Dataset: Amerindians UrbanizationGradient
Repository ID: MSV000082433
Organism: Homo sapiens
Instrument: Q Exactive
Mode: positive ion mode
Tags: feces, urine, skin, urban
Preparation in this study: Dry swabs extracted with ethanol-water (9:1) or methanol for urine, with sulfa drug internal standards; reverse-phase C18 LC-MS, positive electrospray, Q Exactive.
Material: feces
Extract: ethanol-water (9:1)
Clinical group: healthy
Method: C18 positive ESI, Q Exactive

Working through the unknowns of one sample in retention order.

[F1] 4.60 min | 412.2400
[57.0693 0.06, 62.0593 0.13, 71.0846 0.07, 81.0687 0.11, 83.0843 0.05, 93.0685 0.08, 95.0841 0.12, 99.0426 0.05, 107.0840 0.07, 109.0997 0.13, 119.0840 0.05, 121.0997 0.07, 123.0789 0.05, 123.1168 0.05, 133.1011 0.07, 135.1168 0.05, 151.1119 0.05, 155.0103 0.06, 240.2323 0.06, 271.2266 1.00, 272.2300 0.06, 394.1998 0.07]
Small ions: 123.1168 C9H15+, 83.0843 C6H11+, 71.0846 C5H11+, 62.0593 C2H8NO+, 57.0693 C4H9+.

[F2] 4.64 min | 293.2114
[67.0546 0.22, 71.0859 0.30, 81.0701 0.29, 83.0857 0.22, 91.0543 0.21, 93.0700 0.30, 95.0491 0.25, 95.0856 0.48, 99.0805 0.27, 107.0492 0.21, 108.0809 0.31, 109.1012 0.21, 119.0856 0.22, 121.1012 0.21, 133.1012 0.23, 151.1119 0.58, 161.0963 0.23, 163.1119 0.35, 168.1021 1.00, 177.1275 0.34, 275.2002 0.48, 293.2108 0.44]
The ion is C18H29O3+. Class: Fatty Acyls.
Annotated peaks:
  67.0546 = C5H7+
  71.0859 = C5H11+
  81.0701 = C6H9+
  83.0857 = C6H11+
  91.0543 = C7H7+
  93.0700 = C7H9+
  95.0491 = C6H7O+
  95.0856 = C7H11+
  99.0805 = C6H11O+
  107.0492 = C7H7O+
  109.1012 = C8H13+
  119.0856 = C9H11+
  151.1119 = C10H15O+
  161.0963 = C11H13O+
  163.1119 = C11H15O+
  177.1275 = C12H17O+
  275.2002 = C18H27O2+
  293.2108 = precursor

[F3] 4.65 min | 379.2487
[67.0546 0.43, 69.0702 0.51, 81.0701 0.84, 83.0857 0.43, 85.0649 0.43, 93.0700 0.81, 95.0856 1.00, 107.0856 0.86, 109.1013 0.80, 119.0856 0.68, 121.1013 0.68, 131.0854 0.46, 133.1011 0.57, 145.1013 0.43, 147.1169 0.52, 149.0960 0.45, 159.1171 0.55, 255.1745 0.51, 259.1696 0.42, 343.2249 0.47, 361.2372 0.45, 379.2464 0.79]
Ion C22H35O5+, likely [M+H]+ of C22H34O5; structure open.
Annotated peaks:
  67.0546 = C5H7+
  69.0702 = C5H9+
  81.0701 = C6H9+
  83.0857 = C6H11+
  85.0649 = C5H9O+
  93.0700 = C7H9+
  95.0856 = C7H11+
  107.0856 = C8H11+
  109.1013 = C8H13+
  119.0856 = C9H11+
  131.0854 = C10H11+
  145.1013 = C11H13+
  147.1169 = C11H15+
  149.0960 = C10H13O+
  159.1171 = C12H15+
  259.1696 = C17H23O2+
  343.2249 = C22H31O3+
  361.2372 = C22H33O4+
  379.2464 = precursor

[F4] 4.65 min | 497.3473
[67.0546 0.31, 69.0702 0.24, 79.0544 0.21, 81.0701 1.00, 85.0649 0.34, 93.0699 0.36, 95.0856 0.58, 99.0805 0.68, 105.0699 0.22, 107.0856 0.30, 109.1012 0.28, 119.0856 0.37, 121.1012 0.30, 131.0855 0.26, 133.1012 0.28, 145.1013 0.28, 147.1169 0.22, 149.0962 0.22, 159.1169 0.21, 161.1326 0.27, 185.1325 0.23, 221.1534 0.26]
Candidate ion formulas, none certain: C28H49O7+, score 0.53. Top candidate: [M+H]+ of C28H48O7. Under C28H49O7+: peaks explained: 221.1534 C14H21O2+, 185.1325 C14H17+, 161.1326 C12H17+, 159.1169 C12H15+, 149.0962 C10H13O+, 147.1169 C11H15+, 145.1013 C11H13+, 131.0855 C10H11+, 119.0856 C9H11+, 109.1012 C8H13+, 107.0856 C8H11+, 105.0699 C8H9+, 99.0805 C6H11O+, 95.0856 C7H11+, 93.0699 C7H9+, 85.0649 C5H9O+, 81.0701 C6H9+, 79.0544 C6H7+, 69.0702 C5H9+, 67.0546 C5H7+.

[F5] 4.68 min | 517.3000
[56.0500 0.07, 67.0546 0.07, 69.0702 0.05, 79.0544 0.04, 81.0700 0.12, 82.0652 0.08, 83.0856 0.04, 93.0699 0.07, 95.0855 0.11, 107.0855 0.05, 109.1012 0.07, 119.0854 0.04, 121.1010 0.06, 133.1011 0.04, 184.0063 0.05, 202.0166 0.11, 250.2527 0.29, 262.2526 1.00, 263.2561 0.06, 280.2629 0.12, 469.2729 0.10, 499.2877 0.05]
Small ions: 109.1012 C8H13+, 107.0855 C8H11+, 95.0855 C7H11+, 93.0699 C7H9+, 82.0652 C5H8N+, 81.0700 C6H9+, 69.0702 C5H9+, 67.0546 C5H7+, 56.0500 C3H6N+. Candidate ion formulas, none certain: C27H41N4O6+, score 0.12.

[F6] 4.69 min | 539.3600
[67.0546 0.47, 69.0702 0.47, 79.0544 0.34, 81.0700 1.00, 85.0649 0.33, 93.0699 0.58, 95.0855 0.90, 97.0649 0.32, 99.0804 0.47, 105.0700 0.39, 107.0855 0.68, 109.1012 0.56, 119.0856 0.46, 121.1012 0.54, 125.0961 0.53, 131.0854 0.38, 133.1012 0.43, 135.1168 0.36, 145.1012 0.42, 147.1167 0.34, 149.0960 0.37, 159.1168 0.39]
Tentative composition C30H51O8+. This ion alone may not settle the call.
Annotated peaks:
  67.0546 = C5H7+
  69.0702 = C5H9+
  79.0544 = C6H7+
  81.0700 = C6H9+
  85.0649 = C5H9O+
  93.0699 = C7H9+
  95.0855 = C7H11+
  97.0649 = C6H9O+
  99.0804 = C6H11O+
  105.0700 = C8H9+
  107.0855 = C8H11+
  109.1012 = C8H13+
  119.0856 = C9H11+
  125.0961 = C8H13O+
  131.0854 = C10H11+
  145.1012 = C11H13+
  147.1167 = C11H15+
  149.0960 = C10H13O+
  159.1168 = C12H15+

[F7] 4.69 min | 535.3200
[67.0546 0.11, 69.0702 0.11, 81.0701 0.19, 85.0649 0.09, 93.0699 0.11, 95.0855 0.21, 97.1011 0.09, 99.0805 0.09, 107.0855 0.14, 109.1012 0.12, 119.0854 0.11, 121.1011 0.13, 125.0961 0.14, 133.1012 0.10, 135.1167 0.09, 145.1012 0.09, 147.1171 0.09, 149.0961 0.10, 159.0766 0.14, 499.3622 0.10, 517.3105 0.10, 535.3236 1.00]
Neutral losses: H2O to 517.3105. Small ions: 147.1171 C11H15+, 145.1012 C11H13+, 119.0854 C9H11+, 109.1012 C8H13+, 107.0855 C8H11+, 97.1011 C7H13+, 95.0855 C7H11+, 93.0699 C7H9+, 81.0701 C6H9+, 69.0702 C5H9+, 67.0546 C5H7+. Candidate ion formulas, none certain: C29H47N2O5S+, score 0.38; C25H47N2O10+, score 0.19.

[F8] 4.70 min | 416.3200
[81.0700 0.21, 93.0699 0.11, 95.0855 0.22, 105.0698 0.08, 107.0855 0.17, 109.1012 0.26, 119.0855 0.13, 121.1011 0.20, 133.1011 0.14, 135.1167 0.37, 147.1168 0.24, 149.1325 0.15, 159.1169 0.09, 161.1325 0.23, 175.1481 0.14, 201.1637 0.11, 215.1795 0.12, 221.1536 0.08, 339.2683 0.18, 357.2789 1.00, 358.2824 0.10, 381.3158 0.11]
Small ions: 161.1325 C12H17+, 159.1169 C12H15+, 149.1325 C11H17+, 147.1168 C11H15+, 119.0855 C9H11+, 109.1012 C8H13+, 107.0855 C8H11+, 105.0698 C8H9+, 95.0855 C7H11+, 93.0699 C7H9+, 81.0700 C6H9+.

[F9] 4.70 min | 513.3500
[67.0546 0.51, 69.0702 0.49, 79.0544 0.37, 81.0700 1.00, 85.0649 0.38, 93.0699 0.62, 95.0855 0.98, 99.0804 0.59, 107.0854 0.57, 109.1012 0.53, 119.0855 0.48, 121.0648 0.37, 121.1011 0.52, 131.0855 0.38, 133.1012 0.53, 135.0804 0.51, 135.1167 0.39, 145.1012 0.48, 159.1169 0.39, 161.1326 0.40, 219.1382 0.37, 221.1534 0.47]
Small ions: 161.1326 C12H17+, 159.1169 C12H15+, 145.1012 C11H13+, 131.0855 C10H11+, 119.0855 C9H11+, 109.1012 C8H13+, 107.0854 C8H11+, 95.0855 C7H11+, 93.0699 C7H9+, 81.0700 C6H9+, 79.0544 C6H7+, 69.0702 C5H9+, 67.0546 C5H7+.

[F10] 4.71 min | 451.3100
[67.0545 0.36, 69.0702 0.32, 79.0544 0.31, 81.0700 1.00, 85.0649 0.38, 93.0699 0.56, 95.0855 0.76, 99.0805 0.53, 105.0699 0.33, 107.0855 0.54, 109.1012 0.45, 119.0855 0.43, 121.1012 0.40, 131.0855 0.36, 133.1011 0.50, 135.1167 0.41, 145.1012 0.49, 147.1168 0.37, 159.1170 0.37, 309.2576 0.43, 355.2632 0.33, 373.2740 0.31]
Small ions: 159.1170 C12H15+, 147.1168 C11H15+, 145.1012 C11H13+, 131.0855 C10H11+, 119.0855 C9H11+, 109.1012 C8H13+, 107.0855 C8H11+, 105.0699 C8H9+, 95.0855 C7H11+, 93.0699 C7H9+, 81.0700 C6H9+, 79.0544 C6H7+, 69.0702 C5H9+, 67.0545 C5H7+.

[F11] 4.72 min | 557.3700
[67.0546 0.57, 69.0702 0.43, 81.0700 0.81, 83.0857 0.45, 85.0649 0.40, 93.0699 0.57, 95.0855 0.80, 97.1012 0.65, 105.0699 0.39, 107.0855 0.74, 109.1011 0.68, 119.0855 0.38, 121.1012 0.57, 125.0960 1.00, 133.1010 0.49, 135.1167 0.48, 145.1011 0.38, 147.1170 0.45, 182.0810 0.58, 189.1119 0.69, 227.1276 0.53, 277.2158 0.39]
Ion C30H53O9+, likely [M+H]+ of C30H52O9; structure open.
Annotated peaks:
  67.0546 = C5H7+
  69.0702 = C5H9+
  81.0700 = C6H9+
  83.0857 = C6H11+
  85.0649 = C5H9O+
  93.0699 = C7H9+
  95.0855 = C7H11+
  97.1012 = C7H13+
  105.0699 = C8H9+
  107.0855 = C8H11+
  109.1011 = C8H13+
  119.0855 = C9H11+
  125.0960 = C8H13O+
  145.1011 = C11H13+
  147.1170 = C11H15+
  189.1119 = C9H17O4+
  227.1276 = C12H19O4+
  277.2158 = C18H29O2+

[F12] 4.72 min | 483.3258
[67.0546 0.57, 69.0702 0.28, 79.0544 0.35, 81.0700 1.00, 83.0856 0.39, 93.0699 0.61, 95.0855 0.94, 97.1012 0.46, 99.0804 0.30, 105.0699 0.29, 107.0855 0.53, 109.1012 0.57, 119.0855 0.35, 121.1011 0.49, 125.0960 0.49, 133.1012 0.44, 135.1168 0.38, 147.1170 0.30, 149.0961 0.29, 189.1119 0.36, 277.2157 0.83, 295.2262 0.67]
Small ions: 147.1170 C11H15+, 119.0855 C9H11+, 109.1012 C8H13+, 107.0855 C8H11+, 105.0699 C8H9+, 97.1012 C7H13+, 95.0855 C7H11+, 93.0699 C7H9+, 83.0856 C6H11+, 81.0700 C6H9+, 79.0544 C6H7+, 69.0702 C5H9+, 67.0546 C5H7+. Candidate ion formulas, none certain: C26H47N2O4S+, score 0.10.

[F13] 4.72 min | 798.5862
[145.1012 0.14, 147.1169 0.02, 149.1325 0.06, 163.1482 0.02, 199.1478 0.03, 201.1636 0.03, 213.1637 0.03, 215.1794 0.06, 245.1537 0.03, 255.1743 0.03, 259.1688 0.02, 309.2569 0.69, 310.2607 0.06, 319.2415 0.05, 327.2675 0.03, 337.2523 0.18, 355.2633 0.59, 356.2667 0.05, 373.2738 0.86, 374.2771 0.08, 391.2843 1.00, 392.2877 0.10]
Likely 12-Ketolithocholic acid, CC(CCC(=O)O)C1CCC2C3CCC4CC(O)CCC4(C)C3CC(=O)C12C or a close isomer (C24H38O4, [2M+NH4]+). Class: Steroids and steroid derivatives. This ion alone may not settle the call.
Annotated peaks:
  145.1012 = C11H13+
  149.1325 = C11H17+
  215.1794 = C16H23+
  309.2569 = C23H33+
  319.2415 = C24H31+
  337.2523 = C24H33O+
  355.2633 = C24H35O2+
  373.2738 = C24H37O3+
  391.2843 = C24H39O4+

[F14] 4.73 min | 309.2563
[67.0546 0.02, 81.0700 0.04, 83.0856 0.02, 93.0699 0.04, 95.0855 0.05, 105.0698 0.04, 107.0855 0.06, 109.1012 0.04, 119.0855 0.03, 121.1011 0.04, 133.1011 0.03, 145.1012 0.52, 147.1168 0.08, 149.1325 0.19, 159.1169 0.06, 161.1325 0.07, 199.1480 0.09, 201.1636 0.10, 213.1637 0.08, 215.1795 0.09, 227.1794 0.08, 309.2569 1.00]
Tentative composition C23H33+. Possibly formed in the source.
Annotated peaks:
  67.0546 = C5H7+
  81.0700 = C6H9+
  83.0856 = C6H11+
  93.0699 = C7H9+
  95.0855 = C7H11+
  105.0698 = C8H9+
  107.0855 = C8H11+
  109.1012 = C8H13+
  119.0855 = C9H11+
  145.1012 = C11H13+
  147.1168 = C11H15+
  149.1325 = C11H17+
  159.1169 = C12H15+
  161.1325 = C12H17+
  199.1480 = C15H19+
  201.1636 = C15H21+
  213.1637 = C16H21+
  215.1795 = C16H23+
  227.1794 = C17H23+
  309.2569 = precursor

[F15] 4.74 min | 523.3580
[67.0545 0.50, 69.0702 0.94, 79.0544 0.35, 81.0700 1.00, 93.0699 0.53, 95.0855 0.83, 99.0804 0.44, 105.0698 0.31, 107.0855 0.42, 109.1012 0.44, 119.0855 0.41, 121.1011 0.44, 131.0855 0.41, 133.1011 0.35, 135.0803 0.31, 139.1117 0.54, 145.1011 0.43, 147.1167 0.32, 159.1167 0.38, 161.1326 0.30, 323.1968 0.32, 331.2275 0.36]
Small ions: 161.1326 C12H17+, 159.1167 C12H15+, 147.1167 C11H15+, 145.1011 C11H13+, 131.0855 C10H11+, 119.0855 C9H11+, 109.1012 C8H13+, 107.0855 C8H11+, 105.0698 C8H9+, 95.0855 C7H11+, 93.0699 C7H9+, 81.0700 C6H9+, 79.0544 C6H7+, 69.0702 C5H9+, 67.0545 C5H7+. Candidate ion formulas, none certain: C25H51N2O9+, score 0.14.

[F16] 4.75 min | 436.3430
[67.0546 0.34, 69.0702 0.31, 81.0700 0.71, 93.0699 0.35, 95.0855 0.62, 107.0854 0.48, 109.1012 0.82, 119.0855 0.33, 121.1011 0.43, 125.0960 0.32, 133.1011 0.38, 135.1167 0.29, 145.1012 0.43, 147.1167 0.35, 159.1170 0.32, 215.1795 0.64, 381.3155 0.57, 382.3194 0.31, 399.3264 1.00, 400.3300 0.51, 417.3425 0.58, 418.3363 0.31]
The ion is C26H46NO4+.
Annotated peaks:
  67.0546 = C5H7+
  69.0702 = C5H9+
  81.0700 = C6H9+
  93.0699 = C7H9+
  95.0855 = C7H11+
  107.0854 = C8H11+
  109.1012 = C8H13+
  119.0855 = C9H11+
  125.0960 = C8H13O+
  145.1012 = C11H13+
  147.1167 = C11H15+
  159.1170 = C12H15+
  215.1795 = C16H23+

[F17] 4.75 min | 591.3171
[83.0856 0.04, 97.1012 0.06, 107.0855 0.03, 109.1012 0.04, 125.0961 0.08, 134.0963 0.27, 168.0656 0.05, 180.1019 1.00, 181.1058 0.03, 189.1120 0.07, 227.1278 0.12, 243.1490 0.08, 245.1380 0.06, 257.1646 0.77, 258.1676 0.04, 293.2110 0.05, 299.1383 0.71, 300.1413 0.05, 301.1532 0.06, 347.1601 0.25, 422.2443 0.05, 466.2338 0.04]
Ion C33H43N4O6+, likely [M+H]+ of C33H42N4O6; structure open. Class: Tetrapyrroles and derivatives.
Annotated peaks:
  97.1012 = C7H13+
  125.0961 = C8H13O+
  134.0963 = C9H12N+
  168.0656 = C8H10NO3+
  180.1019 = C10H14NO2+
  243.1490 = C15H19N2O+
  257.1646 = C16H21N2O+
  293.2110 = C18H29O3+
  299.1383 = C17H19N2O3+
  301.1532 = C17H21N2O3+
  347.1601 = C18H23N2O5+
  422.2443 = C25H32N3O3+

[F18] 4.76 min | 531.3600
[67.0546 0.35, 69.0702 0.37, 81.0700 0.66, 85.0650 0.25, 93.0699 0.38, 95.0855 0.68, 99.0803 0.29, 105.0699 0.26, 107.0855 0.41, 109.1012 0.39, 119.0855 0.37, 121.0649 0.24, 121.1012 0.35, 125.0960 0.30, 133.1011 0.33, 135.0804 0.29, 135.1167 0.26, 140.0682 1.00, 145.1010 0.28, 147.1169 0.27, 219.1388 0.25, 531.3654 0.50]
Tentative composition C27H51N2O8+. This ion alone may not settle the call.
Annotated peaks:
  67.0546 = C5H7+
  69.0702 = C5H9+
  81.0700 = C6H9+
  85.0650 = C5H9O+
  93.0699 = C7H9+
  95.0855 = C7H11+
  99.0803 = C6H11O+
  105.0699 = C8H9+
  107.0855 = C8H11+
  109.1012 = C8H13+
  119.0855 = C9H11+
  121.0649 = C8H9O+
  125.0960 = C8H13O+
  135.0804 = C9H11O+
  145.1010 = C11H13+
  147.1169 = C11H15+
  219.1388 = C14H19O2+
  531.3654 = precursor

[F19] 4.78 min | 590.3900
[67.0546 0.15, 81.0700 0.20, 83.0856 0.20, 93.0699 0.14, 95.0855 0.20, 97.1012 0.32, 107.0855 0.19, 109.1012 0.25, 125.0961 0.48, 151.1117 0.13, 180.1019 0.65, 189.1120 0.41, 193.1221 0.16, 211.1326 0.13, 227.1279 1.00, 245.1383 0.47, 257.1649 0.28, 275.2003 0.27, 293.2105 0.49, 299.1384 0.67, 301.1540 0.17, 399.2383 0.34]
Small ions: 109.1012 C8H13+, 107.0855 C8H11+, 97.1012 C7H13+, 95.0855 C7H11+, 93.0699 C7H9+, 83.0856 C6H11+, 81.0700 C6H9+, 67.0546 C5H7+. Candidate ion formulas, none certain: C30H56NO10+, score 0.37.

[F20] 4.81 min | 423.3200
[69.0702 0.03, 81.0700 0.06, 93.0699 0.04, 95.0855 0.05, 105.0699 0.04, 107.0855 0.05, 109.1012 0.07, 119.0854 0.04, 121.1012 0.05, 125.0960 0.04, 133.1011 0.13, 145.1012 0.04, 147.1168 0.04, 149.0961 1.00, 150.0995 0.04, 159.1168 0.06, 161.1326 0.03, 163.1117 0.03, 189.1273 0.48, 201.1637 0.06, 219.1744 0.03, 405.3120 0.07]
Tentative composition C24H43N2O4+. This scan alone may not settle the call.
Annotated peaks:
  81.0700 = C6H9+
  93.0699 = C7H9+
  95.0855 = C7H11+
  105.0699 = C8H9+
  107.0855 = C8H11+
  109.1012 = C8H13+
  125.0960 = C8H13O+
  149.0961 = C10H13O+
  159.1168 = C12H15+
  189.1273 = C13H17O+
  201.1637 = C15H21+
  405.3120 = C24H41N2O3+

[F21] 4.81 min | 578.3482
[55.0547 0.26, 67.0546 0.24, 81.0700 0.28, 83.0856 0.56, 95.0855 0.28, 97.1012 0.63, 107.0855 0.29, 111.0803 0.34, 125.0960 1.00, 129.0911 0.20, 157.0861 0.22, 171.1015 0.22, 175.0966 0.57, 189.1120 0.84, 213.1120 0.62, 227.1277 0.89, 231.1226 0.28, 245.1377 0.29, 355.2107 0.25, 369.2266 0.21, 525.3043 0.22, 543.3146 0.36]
Tentative composition C28H52NO11+.
Annotated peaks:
  55.0547 = C4H7+
  67.0546 = C5H7+
  81.0700 = C6H9+
  83.0856 = C6H11+
  95.0855 = C7H11+
  97.1012 = C7H13+
  107.0855 = C8H11+
  111.0803 = C7H11O+
  125.0960 = C8H13O+
  129.0911 = C7H13O2+
  157.0861 = C8H13O3+
  171.1015 = C9H15O3+
  175.0966 = C8H15O4+
  189.1120 = C9H17O4+
  213.1120 = C11H17O4+
  227.1277 = C12H19O4+
  231.1226 = C11H19O5+
  245.1377 = C12H21O5+
  355.2107 = C19H31O6+
  369.2266 = C20H33O6+
  525.3043 = C28H45O9+
  543.3146 = C28H47O10+

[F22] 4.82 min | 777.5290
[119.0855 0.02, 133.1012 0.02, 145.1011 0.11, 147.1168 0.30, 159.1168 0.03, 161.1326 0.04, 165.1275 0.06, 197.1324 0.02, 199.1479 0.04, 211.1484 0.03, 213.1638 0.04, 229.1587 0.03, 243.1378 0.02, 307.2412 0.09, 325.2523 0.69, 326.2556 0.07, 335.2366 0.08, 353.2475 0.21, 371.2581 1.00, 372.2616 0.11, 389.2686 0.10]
Tentative composition C48H73O8+.
Annotated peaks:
  145.1011 = C11H13+
  147.1168 = C11H15+
  161.1326 = C12H17+
  165.1275 = C11H17O+
  307.2412 = C23H31+
  325.2523 = C23H33O+
  335.2366 = C24H31O+
  353.2475 = C24H33O2+
  371.2581 = C24H35O3+
  389.2686 = C24H37O4+
